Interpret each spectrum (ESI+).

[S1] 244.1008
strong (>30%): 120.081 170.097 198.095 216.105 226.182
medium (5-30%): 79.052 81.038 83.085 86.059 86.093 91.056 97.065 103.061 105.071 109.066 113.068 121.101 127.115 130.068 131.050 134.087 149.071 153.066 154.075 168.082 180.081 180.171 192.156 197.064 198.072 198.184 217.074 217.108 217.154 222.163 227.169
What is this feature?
Tentative composition C11H18NO3S+. A better scan would help confirm this. Retention 188 s.

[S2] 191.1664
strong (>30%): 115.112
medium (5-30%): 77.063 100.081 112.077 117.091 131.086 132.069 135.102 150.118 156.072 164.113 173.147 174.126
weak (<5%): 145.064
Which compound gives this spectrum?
Likely formula C10H22O3 ([M+H]+, ion C10H23O3+). Likely class: Organooxygen compounds. A better scan would help confirm this. Retention 186 s.
Chance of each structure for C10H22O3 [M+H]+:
- 1-(1-butoxypropan-2-yloxy)propan-2-ol, CCCCOCC(C)OCC(C)O 0.27
- other 0.73
Assigned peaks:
- 115.112 C7H15O+ loss of C3H8O2
- 117.091 C6H13O2+ loss of C4H10O
- 135.102 C6H15O3+ loss of C4H8

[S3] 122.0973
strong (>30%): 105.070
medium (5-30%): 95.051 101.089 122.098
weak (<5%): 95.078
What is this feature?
The ion is C8H12N+. A better scan would help confirm this. Retention 191 s.
Assigned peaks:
- 105.070 C8H9+ loss of NH3
- 122.098 C8H12N+ (precursor)

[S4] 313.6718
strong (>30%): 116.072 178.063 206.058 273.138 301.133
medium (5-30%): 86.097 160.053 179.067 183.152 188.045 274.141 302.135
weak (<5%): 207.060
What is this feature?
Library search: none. No confident formula. Small ions: 86.097 C5H12N+. Commonly read as 86.097 (leucine or isoleucine immonium), though other structures fit. Retention 188 s.

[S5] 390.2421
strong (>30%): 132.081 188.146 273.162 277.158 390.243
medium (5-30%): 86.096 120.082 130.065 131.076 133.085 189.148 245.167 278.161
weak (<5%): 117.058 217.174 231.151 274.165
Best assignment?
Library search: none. Formula candidates: C18H36N3O4S+, score 0.17. Small ions: 130.065 C9H8N+, 86.096 C5H12N+. Retention 186 s.

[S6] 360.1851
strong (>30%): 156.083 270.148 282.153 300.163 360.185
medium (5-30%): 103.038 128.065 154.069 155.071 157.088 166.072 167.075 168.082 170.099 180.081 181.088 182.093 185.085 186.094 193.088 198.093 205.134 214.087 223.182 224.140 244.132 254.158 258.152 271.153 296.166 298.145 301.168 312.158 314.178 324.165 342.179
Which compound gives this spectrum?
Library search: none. Formula candidates: C17H30NO5S+, score 0.58. The first would be C17H29NO5S as [M+H]+. If C17H30NO5S+: fragment formulas: 324.165 C17H26NO3S+, 314.178 C16H28NO3S+, 300.163 C15H26NO3S+, 298.145 C15H24NO3S+, 296.166 C16H26NO2S+, 282.153 C15H24NO2S+, 270.148 C17H20NO2+, 258.152 C13H24NO2S+, 254.158 C14H24NOS+, 244.132 C15H18NO2+, 214.087 C10H16NO2S+, 193.088 C8H17O3S+, 186.094 C9H16NOS+, 181.088 C7H17O3S+, 180.081 C13H10N+, 170.099 C9H16NS+, 168.082 C9H14NS+, 167.075 C6H15O3S+, 166.072 C5H12NO5+, 156.083 C8H14NS+, 155.071 C8H11O3+, 103.038 C4H7O3+. Losses from the precursor: 2 H2O to 324.165, CH2O2 to 314.178, C2H4O2 to 300.163, CH2O2 + H2O to 296.166. Retention 192 s.

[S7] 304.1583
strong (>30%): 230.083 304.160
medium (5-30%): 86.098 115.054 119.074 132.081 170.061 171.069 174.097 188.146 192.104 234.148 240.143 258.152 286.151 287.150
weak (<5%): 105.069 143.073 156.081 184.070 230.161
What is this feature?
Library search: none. Formula candidates: C14H26NO4S+, score 0.60. The first would be C14H25NO4S as [M+H]+. If C14H26NO4S+: main product ions: 258.152 C13H24NO2S+, 240.143 C13H22NOS+, 234.148 C14H20NO2+, 230.083 C10H16NO3S+, 192.104 C8H18NO2S+, 188.146 C10H22NS+, 170.061 C8H12NOS+, 156.081 C11H10N+, 132.081 C9H10N+, 115.054 C9H7+, 105.069 C8H9+. Losses from the precursor: CH2O2 to 258.152. Retention 185 s.

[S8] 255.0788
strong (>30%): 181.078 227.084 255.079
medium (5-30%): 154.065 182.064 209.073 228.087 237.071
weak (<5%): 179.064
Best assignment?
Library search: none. Formula candidates: C11H15N2O3S+, score 0.71. The first would be C11H14N2O3S as [M+H]+. If C11H15N2O3S+: peaks explained: 237.071 C11H13N2O2S+, 227.084 C10H15N2O2S+, 209.073 C10H13N2OS+, 182.064 C9H12NOS+, 181.078 C9H13N2S+, 179.064 C9H11N2S+, 154.065 C11H8N+. Losses from the precursor: CO to 227.084, CH2O2 to 209.073, C2H2O3 to 181.078. Retention 190 s.

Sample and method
Instrument: maXis 4G
Run type: blank
Dataset: AMG Bloom Attack
